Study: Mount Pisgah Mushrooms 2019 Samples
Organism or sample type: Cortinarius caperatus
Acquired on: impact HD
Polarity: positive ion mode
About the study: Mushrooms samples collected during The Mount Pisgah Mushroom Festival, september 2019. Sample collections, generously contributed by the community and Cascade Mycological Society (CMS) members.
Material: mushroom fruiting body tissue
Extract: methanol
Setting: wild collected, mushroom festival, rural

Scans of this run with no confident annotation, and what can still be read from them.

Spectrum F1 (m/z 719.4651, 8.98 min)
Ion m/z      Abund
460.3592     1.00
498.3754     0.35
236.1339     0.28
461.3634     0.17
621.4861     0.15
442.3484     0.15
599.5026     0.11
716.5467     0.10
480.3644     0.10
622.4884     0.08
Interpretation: Ion formula probably C39H69NaO8P+. A better scan would help confirm this.

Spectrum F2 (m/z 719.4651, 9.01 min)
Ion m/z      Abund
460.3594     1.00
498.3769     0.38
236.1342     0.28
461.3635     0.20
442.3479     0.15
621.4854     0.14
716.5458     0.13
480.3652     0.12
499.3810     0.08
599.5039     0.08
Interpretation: Ion formula probably C39H69NaO8P+. A better scan would help confirm this.

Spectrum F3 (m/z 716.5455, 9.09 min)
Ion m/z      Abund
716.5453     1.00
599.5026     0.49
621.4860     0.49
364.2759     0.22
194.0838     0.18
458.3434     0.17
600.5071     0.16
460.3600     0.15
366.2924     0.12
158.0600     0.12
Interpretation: Unassigned.

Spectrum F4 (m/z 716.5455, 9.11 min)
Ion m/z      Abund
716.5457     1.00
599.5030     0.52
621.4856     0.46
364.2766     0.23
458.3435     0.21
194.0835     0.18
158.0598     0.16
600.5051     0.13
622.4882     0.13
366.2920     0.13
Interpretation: Not annotated.

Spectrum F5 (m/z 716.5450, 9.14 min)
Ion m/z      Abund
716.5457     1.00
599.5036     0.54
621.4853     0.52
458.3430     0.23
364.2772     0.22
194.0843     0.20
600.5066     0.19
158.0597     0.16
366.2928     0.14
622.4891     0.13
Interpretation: No annotation.

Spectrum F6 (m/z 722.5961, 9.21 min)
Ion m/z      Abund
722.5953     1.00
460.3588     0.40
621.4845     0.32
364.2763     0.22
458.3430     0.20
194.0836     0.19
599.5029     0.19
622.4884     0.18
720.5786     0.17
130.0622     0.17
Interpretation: No confident match or formula.

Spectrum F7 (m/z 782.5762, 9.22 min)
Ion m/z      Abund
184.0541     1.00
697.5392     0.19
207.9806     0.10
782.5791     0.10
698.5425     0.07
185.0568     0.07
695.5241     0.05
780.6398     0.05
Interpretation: Ion formula probably C44H81NO8P+. This ion alone may not settle the call. Some main peaks are unassigned, so the spectrum may be mixed.
